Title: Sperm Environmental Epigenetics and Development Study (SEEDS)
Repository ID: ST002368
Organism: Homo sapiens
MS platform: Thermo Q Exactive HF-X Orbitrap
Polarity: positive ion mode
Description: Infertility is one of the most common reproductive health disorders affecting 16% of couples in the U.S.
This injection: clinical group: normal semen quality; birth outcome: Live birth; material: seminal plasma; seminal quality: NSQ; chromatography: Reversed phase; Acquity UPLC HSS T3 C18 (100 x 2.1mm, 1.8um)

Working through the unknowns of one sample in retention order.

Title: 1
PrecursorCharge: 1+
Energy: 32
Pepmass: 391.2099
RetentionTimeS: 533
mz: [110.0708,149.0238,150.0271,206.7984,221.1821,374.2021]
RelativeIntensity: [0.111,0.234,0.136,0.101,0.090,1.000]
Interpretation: The ion is C20H32NaO6+. A better scan would help confirm this. Some main peaks are unassigned, so the spectrum may be mixed.

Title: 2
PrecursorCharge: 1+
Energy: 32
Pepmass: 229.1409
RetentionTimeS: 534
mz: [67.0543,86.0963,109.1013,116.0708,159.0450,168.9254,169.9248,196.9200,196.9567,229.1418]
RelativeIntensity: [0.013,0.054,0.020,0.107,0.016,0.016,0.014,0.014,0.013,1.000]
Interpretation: Reads as inorganic or metal-containing ion. A better scan would help confirm this.

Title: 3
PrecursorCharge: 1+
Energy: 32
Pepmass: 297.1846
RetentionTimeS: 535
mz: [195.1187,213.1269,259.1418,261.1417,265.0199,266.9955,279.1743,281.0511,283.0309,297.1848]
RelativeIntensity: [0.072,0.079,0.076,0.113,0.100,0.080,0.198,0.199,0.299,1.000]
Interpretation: Best ion formula, uncertain: C20H25O2+. The spectrum may be mixed.

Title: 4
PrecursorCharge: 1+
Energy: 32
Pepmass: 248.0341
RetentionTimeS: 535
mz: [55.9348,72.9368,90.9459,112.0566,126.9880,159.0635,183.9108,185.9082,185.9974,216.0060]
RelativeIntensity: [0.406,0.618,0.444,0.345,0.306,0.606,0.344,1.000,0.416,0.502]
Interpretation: Reads as inorganic or metal-containing ion.

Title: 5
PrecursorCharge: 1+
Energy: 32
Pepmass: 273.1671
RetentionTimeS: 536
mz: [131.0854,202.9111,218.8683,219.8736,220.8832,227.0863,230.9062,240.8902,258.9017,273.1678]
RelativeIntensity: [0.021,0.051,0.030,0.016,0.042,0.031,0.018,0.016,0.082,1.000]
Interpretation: Best ion formula, uncertain: C18H23O2+. The selected precursor is its M+2 isotope peak.

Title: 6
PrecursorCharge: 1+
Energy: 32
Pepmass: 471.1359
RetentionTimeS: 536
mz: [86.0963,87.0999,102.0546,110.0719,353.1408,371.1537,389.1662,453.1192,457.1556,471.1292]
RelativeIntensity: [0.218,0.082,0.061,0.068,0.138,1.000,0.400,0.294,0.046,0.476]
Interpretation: Small ions: 102.0546 C4H8NO2+, 86.0963 C5H12N+.

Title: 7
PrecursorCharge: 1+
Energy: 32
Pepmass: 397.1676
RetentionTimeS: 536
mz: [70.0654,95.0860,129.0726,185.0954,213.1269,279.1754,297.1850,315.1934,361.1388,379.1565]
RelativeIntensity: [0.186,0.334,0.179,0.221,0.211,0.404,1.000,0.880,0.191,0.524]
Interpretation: Losses from the precursor: H2O to 379.1565. Small ions: 95.0860 C7H11+, 70.0654 C4H8N+.

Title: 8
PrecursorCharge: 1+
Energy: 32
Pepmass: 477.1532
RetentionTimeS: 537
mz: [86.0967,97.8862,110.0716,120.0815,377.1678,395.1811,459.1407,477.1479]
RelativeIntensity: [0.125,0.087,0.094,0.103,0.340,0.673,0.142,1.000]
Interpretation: Small ions: 110.0716 C5H8N3+, 86.0967 C5H12N+.

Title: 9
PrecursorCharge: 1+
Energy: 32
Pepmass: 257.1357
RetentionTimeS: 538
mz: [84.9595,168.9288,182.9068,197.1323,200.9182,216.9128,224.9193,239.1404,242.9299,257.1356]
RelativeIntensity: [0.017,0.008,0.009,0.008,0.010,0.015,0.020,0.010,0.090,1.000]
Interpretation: Reads as inorganic or metal-containing ion.

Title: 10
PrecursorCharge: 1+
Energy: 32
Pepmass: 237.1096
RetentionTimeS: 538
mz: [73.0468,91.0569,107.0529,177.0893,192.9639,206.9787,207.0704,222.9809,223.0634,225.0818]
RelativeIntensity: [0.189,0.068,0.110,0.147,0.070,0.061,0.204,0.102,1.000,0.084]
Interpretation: Reads as siloxane background ion. The spectrum may be mixed.

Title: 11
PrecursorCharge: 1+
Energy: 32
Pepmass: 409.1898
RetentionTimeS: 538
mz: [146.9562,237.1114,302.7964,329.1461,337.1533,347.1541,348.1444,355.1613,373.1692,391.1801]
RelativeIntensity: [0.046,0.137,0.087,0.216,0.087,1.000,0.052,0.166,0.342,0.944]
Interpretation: Reads as metal adduct ion.

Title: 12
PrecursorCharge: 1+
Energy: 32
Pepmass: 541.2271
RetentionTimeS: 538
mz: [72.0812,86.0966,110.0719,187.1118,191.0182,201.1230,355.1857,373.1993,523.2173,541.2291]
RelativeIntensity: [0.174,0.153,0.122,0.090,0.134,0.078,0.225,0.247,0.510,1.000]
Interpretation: Losses from the precursor: H2O to 523.2173. Small ions: 86.0966 C5H12N+, 72.0812 C4H10N+.

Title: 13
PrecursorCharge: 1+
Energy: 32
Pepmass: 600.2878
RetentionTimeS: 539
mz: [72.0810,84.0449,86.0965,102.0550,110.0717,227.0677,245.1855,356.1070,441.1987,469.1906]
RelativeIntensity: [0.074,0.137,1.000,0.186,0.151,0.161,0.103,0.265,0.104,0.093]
label: ["C4H10N+","C4H6NO+","C5H12N+","C4H8NO2+","C5H8N3+",null,"C12H25N2O3+",null,"C19H29N4O8+ (loss of C7H13NO3)",null]
Interpretation: C26H42N5O11+; most likely C26H41N5O11 as [M+H]+. No structure assigned.

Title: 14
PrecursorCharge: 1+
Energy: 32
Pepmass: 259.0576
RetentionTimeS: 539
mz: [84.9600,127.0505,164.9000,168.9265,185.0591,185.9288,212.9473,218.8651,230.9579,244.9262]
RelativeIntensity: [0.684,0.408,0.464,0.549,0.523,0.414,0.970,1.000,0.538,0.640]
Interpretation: Reads as inorganic or metal-containing ion. The spectrum may be mixed.

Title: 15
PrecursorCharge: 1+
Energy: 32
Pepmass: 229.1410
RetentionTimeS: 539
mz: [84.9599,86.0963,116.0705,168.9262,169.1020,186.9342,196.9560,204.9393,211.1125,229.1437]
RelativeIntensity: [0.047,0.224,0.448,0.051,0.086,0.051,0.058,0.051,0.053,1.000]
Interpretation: Reads as inorganic or metal-containing ion. A better scan would help confirm this.

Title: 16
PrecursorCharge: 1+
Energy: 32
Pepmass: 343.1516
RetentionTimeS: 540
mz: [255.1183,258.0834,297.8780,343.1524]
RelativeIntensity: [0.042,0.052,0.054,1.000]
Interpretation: Best ion formula, uncertain: C18H24NaO5+. A better scan would help confirm this.

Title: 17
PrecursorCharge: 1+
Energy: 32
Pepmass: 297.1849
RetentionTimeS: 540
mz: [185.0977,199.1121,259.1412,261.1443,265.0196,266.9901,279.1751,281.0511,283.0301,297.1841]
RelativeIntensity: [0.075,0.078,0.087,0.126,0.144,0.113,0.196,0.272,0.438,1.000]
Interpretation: Best ion formula, uncertain: C20H25O2+. The spectrum may be mixed.

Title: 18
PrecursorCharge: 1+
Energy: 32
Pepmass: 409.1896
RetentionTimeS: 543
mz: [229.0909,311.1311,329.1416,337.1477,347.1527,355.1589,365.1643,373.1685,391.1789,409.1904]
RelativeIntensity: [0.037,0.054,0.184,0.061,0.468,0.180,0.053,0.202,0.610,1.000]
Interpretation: Reads as metal adduct ion.

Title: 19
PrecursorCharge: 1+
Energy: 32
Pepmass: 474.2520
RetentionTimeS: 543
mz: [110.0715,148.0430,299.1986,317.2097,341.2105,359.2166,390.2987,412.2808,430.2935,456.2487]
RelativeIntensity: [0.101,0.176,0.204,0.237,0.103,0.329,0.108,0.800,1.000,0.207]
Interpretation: The ion is C23H40NO7S+. A better scan would help confirm this.

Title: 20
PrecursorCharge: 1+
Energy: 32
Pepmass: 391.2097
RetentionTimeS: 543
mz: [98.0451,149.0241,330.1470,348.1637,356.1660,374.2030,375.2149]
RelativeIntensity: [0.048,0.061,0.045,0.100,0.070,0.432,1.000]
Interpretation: Best ion formula, uncertain: C20H32NaO6+. A better scan would help confirm this.

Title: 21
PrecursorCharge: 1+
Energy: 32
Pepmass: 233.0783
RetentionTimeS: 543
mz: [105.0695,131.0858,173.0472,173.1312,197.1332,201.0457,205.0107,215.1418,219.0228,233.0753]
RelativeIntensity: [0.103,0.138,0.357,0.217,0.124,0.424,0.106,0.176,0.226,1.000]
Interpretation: Small ions: 131.0858 C10H11+, 105.0695 C8H9+. The spectrum may be mixed.

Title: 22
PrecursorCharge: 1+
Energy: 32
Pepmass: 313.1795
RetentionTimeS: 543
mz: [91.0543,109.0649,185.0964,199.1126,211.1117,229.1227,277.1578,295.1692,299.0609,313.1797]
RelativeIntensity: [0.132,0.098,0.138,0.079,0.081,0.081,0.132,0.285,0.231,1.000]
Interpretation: Losses from the precursor: H2O to 295.1692, 2 H2O to 277.1578. Small ions: 109.0649 C7H9O+, 91.0543 C7H7+.

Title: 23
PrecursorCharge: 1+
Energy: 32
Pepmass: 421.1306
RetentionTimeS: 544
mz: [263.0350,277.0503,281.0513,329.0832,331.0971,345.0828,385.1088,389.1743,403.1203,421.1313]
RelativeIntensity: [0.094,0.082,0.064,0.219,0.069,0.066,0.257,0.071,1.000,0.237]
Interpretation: Losses from the precursor: H2O to 403.1203, 2 H2O to 385.1088. Ranked ion formulas (unconfirmed): C16H26ClN4O5S+, score 0.11.

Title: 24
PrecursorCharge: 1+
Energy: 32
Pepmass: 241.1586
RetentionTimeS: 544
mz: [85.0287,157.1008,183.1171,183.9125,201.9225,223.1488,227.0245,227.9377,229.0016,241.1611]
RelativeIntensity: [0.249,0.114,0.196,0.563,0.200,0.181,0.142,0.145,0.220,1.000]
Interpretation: Losses from the precursor: H2O to 223.1488. Small ions: 157.1008 C12H13+.

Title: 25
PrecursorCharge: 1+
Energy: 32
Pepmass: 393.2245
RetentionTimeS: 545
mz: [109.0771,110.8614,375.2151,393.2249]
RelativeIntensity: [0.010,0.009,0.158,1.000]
label: [null,null,"C20H32NaO5+ (loss of H2O)","precursor"]
Interpretation: Best ion formula, uncertain: C20H34NaO6+.
Structure candidates for C20H34O6 [M+Na]+, most likely first: Kalmanol, CC1(O)CC2(O)CC(O)C3(O)C(CC(O)C3(C)C)C(C)(O)C3CCC1C32: 0.14 | 6-keto-PGF1a, CCCCCC(O)C=CC1C(O)CC(O)C1CC(=O)CCCCC(=O)O: 0.07 | grayanotoxin III, CC1(O)CC23CC(O)C4(O)C(CC(O)C4(C)C)C(C)(O)C2CCC1C3O: 0.06 | something else: 0.73

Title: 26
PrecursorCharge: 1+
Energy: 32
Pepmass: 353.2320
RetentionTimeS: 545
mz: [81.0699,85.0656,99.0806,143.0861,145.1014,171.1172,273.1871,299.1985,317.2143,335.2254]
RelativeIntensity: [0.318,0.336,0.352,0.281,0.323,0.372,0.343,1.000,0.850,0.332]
label: ["C6H9+","C5H9O+","C6H11O+","C11H11+","C11H13+","C13H15+ (loss of C7H18O5)",null,null,null,null]
Interpretation: The ion is C20H33O5+.

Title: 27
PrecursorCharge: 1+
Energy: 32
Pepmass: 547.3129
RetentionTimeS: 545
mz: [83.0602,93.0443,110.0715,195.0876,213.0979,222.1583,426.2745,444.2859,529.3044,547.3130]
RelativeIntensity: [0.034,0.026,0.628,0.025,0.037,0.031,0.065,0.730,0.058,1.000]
label: ["C4H7N2+",null,"C5H8N3+",null,null,null,"C25H36N3O3+ (loss of C3H7NO4)","C25H38N3O4+ (loss of C3H5NO3)","C28H41N4O6+ (loss of H2O)","precursor"]
Interpretation: The ion is C28H43N4O7+. Likely class: Carboxylic acids and derivatives. A better scan would help confirm this.

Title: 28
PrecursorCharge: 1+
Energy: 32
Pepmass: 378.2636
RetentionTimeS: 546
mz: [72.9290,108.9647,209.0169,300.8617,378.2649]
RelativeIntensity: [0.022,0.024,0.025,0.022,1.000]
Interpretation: Best ion formula, uncertain: C22H36NO4+.

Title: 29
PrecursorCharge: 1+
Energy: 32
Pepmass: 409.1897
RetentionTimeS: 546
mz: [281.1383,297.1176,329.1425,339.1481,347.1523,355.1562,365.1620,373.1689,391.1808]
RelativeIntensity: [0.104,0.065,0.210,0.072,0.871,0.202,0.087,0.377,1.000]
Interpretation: Reads as metal adduct ion. The spectrum may be mixed.

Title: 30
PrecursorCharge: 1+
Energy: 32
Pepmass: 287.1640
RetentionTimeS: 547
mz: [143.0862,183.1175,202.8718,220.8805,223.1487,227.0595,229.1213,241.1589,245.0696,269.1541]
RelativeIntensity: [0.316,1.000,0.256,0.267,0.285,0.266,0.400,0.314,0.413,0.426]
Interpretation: Losses from the precursor: H2O to 269.1541, CH2O2 to 241.1589, CH2O2 + H2O to 223.1487. Small ions: 143.0862 C11H11+.

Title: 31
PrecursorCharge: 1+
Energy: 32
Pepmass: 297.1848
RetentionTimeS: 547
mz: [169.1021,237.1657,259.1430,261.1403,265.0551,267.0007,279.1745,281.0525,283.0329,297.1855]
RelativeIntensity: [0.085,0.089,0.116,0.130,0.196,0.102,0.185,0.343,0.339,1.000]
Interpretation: Best ion formula, uncertain: C20H25O2+. The spectrum may be mixed.

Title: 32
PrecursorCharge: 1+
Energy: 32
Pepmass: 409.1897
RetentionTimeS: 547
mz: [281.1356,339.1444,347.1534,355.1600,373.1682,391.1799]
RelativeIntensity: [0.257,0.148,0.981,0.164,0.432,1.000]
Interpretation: Reads as metal adduct ion. The spectrum may be mixed.

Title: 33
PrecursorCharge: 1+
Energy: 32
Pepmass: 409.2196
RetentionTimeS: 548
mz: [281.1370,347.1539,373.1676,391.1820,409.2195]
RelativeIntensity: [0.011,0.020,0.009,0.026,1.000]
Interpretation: Best ion formula, uncertain: C20H34NaO7+. This ion alone may not settle the call.

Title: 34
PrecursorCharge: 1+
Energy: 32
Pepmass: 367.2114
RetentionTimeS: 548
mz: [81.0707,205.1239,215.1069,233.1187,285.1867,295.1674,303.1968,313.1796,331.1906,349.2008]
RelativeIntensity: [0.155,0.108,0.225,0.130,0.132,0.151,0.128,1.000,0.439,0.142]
label: ["C6H9+",null,null,null,null,null,"C19H27O3+ (loss of CH2O2 + H2O)","C20H25O3+ (loss of 3 H2O)","C20H27O4+ (loss of 2 H2O)","C20H29O5+ (loss of H2O)"]
Interpretation: C20H31O6+; most likely C20H30O6 as [M+H]+. No structure assigned.
